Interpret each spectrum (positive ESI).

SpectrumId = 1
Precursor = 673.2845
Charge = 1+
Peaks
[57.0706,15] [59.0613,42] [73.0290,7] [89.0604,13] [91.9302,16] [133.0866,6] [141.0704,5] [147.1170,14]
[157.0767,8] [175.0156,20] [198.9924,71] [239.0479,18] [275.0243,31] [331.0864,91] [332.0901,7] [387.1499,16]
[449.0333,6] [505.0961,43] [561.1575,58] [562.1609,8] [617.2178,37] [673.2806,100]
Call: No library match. No formula scored well. Fragments with one fitting formula: 157.0767 C10H9N2+, 147.1170 C11H15+, 141.0704 C11H9+, 89.0604 C4H9O2+, 73.0290 C3H5O2+, 59.0613 C2H7N2+, 57.0706 C4H9+. RT = 3.5 min

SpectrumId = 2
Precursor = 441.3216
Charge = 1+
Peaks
[57.0708,28][C4H9+] [59.0613,29] [71.0864,69][C5H11+] [85.1020,30][C6H13+] [87.0446,9][C4H7O2+] [88.1126,12] [89.0605,100] [93.0704,12][C7H9+]
[101.0601,8][C5H9O2+] [111.0446,10][C6H7O2+] [121.0653,79][C8H9O+] [129.0551,10][C6H9O3+] [133.0864,49] [147.0807,9][C10H11O+] [165.0916,32][C10H13O2+] [177.1128,8]
[209.1175,17][C12H17O3+] [247.2065,17][C17H27O+] [291.2325,15][C19H31O2+] [315.1807,91][C16H27O6+] [316.1845,13] [441.3214,16][precursor]
Call: Tentatively CCCCCCC(C)(C)c1ccc(OCCOCCOCCOCCOCCO)cc1 or a related isomer (C25H44O6, [M+H]+). Likely class: Benzene and substituted derivatives. Confidence 0.51. RT = 3.5 min.
Possible structures for C25H44O6 [M+H]+ (probability): CCCCCCC(C)(C)c1ccc(OCCOCCOCCOCCOCCO)cc1 19% | CCCCCCCCCc1ccc(OCCOCCOCCOCCOCCO)cc1 13% | none of these 68%

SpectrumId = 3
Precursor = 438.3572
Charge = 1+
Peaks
[99.0448,100][C5H7O2+] [102.1284,17][C6H16N+] [438.3589,35][precursor]
Call: Tentatively CCCCCC=CCC=CCCCCCCCC(=O)OC(CC[N+](C)(C)C)CC(=O)O or a related isomer (C26H48NO4, [M]+). Confidence 0.54. RT = 3.5 min.
Possible structures for C26H48NO4 [M]+ (probability): CCCCCC=CCC=CCCCCCCCC(=O)OC(CC[N+](C)(C)C)CC(=O)O 54% | none of these 46%

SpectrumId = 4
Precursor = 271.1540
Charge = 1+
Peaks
[57.0707,7][C4H9+] [89.0605,52][C4H9O2+ (*CCOCCO)] [91.0549,8][C7H7+] [91.9301,11] [93.0706,25][C7H9+] [95.0499,9][C6H7O+ (*Oc1ccccc1)] [121.0654,100][C8H9O+ (*CCOc1ccccc1)] [133.0864,13][C6H13O3+ (*CCOCCOCCO)]
[159.0208,20] [165.0914,19][C10H13O2+ (*CCOCCOc1ccccc1)]
Call: Likely 2-[2-[2-(2-phenoxyethoxy)ethoxy]ethoxy]ethanol, OCCOCCOCCOCCOc1ccccc1 (C14H22O5, [M+H]+). Confidence 0.75. RT = 3.5 min.
Possible structures for C14H22O5 [M+H]+ (probability): 2-[2-[2-(2-phenoxyethoxy)ethoxy]ethoxy]ethanol, OCCOCCOCCOCCOc1ccccc1 75% | none of these 25%

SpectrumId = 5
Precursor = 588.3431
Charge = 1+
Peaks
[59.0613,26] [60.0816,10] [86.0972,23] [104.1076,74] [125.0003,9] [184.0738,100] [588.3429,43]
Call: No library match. Formula candidates: C35H46N3O5+ (score 0.27, explains 86%). Fragments with one fitting formula: 104.1076 C5H14NO+, 86.0972 C5H12N+, 60.0816 C3H10N+, 59.0613 C2H7N2+. RT = 3.6 min

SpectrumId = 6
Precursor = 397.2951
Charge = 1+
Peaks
[57.0708,20][C4H9+] [59.0613,14] [71.0864,52][C5H11+] [85.1019,32][C6H13+] [89.0605,60] [91.0549,6][C7H7+] [93.0705,15][C7H9+] [121.0653,93][C8H9O+]
[122.0685,4] [133.0863,24] [147.0806,5][C10H11O+] [165.0913,41][C10H13O2+] [177.1128,7] [209.1178,11][C12H17O3+] [247.2074,6][C17H27O+] [271.1544,100][C14H23O5+]
[272.1581,12] [397.2940,6][precursor]
Call: Tentatively nonoxynol 4, CCCCCCCCCc1ccc(OCCOCCOCCOCCO)cc1 or a related isomer (C23H40O5, [M+H]+). Likely class: Phenol ethers. Confidence 0.51. RT = 3.6 min.
Possible structures for C23H40O5 [M+H]+ (probability): CCCCCCC(C)(C)c1ccc(OCCOCCOCCOCCO)cc1 8% | nonoxynol 4, CCCCCCCCCc1ccc(OCCOCCOCCOCCO)cc1 7% | none of these 85%

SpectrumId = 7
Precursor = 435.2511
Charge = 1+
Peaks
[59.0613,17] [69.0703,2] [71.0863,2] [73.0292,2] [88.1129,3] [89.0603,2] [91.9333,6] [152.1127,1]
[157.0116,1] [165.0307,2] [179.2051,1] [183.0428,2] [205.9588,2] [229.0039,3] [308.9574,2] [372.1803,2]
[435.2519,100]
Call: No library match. No formula scored well. Fragments with one fitting formula: 89.0603 C4H9O2+, 88.1129 C5H14N+, 73.0292 C3H5O2+, 71.0863 C5H11+, 69.0703 C5H9+, 59.0613 C2H7N2+. RT = 3.6 min

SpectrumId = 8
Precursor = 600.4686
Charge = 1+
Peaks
[59.0613,26] [87.0445,4][C4H7O2+] [88.1129,14] [89.0605,100][C4H9O2+] [102.1282,8] [104.1080,15] [133.0863,47][C6H13O3+] [177.1125,12][C8H17O4+]
[415.2545,49][C18H39O10+] [600.4688,19][precursor]
Call: [M+NH4]+ of C30H62O10; probably Polidocanol, CCCCCCCCCCCCOCCOCCOCCOCCOCCOCCOCCOCCOCCO or a near isomer. Confidence 0.84. RT = 3.6 min.
Possible structures for C30H62O10 [M+NH4]+ (probability): Polidocanol, CCCCCCCCCCCCOCCOCCOCCOCCOCCOCCOCCOCCOCCO 84% | none of these 16%

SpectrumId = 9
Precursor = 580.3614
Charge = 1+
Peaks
[57.0708,6][C4H9+] [59.0614,7] [71.0864,17][C5H11+] [85.1019,12][C6H13+] [89.0605,74] [104.1076,6] [133.0864,38] [155.0261,10][C8H8ClO+]
[169.0418,12][C9H10ClO+] [177.1129,10] [183.0578,6][C10H12ClO+] [197.0733,4][C11H14ClO+] [281.1674,100][C17H26ClO+] [282.1708,11] [325.1937,21] [369.2200,13]
[563.3362,65][C29H52ClO8+ loss of NH3] [564.3404,15] [580.3647,27][precursor]
Call: Tentative composition C29H55ClNO8+. Confidence 0.64. RT = 3.6 min.
Possible structures for C29H51ClO8 [M+NH4]+ (probability): CCCCCCCCCc1ccc(OCCOCCOCCOCCOCCOCCOCCO)c(Cl)c1 (in silico) 18% | none of these 82%

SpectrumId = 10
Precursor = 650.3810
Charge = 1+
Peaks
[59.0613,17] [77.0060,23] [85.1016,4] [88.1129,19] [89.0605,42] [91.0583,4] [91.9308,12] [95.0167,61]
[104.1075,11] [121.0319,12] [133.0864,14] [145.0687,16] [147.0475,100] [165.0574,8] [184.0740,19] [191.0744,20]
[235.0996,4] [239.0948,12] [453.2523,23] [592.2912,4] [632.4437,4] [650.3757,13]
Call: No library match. No formula scored well. Fragments with one fitting formula: 104.1075 C5H14NO+, 89.0605 C4H9O2+, 88.1129 C5H14N+, 59.0613 C2H7N2+. RT = 3.6 min

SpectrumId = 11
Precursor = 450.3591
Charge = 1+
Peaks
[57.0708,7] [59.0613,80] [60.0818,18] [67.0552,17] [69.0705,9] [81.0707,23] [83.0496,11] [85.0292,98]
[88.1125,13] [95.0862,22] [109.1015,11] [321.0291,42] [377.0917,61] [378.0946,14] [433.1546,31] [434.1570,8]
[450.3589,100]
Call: Composition C27H48NO4+; not identified further. RT = 3.6 min

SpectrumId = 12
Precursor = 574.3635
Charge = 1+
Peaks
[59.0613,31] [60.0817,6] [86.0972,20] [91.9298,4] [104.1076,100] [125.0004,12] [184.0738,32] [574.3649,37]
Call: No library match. No formula scored well. Fragments with one fitting formula: 104.1076 C5H14NO+, 86.0972 C5H12N+, 60.0817 C3H10N+, 59.0613 C2H7N2+. RT = 3.6 min

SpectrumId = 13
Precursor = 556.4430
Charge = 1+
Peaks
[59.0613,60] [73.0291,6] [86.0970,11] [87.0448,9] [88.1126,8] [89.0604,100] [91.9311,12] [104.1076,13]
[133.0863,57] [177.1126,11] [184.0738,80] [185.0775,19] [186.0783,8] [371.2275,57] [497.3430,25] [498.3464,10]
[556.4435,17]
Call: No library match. No formula scored well. Fragments with one fitting formula: 104.1076 C5H14NO+, 89.0604 C4H9O2+, 88.1126 C5H14N+, 87.0448 C4H7O2+, 86.0970 C5H12N+, 73.0291 C3H5O2+, 59.0613 C2H7N2+. RT = 3.6 min

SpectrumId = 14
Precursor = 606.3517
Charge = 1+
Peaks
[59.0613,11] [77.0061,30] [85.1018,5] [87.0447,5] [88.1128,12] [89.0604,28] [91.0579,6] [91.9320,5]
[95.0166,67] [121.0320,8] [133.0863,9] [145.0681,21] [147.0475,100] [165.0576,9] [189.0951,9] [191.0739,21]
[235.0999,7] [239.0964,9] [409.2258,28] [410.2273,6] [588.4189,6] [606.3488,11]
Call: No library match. No formula scored well. Fragments with one fitting formula: 89.0604 C4H9O2+, 88.1128 C5H14N+, 59.0613 C2H7N2+. RT = 3.6 min

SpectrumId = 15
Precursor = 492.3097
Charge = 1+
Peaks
[57.0707,6][C4H9+] [59.0613,100] [71.0864,13][C5H11+] [85.1018,6][C6H13+] [88.1129,12] [89.0605,43] [102.1285,17] [133.0859,17]
[155.0264,10][C8H8ClO+] [251.0476,8][C13H12ClO3+] [281.1672,36] [321.0289,9] [325.1930,11] [363.1725,10] [377.0924,8] [433.1552,4]
[475.2849,54][C25H44ClO6+ loss of NH3] [476.2870,10]
Call: Tentative composition C25H47ClNO6+. Confidence 0.69. RT = 3.6 min.
Possible structures for C25H43ClO6 [M+NH4]+ (probability): CCCCCCCCCc1ccc(OCCOCCOCCOCCOCCO)c(Cl)c1 (in silico) 7% | CCCCCCC(C)(C)c1ccc(OCCOCCOCCOCCOCCO)c(Cl)c1 (in silico) 5% | none of these 88%

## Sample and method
Sample origin: Homo sapiens
Instrument: Q-Exactive
Study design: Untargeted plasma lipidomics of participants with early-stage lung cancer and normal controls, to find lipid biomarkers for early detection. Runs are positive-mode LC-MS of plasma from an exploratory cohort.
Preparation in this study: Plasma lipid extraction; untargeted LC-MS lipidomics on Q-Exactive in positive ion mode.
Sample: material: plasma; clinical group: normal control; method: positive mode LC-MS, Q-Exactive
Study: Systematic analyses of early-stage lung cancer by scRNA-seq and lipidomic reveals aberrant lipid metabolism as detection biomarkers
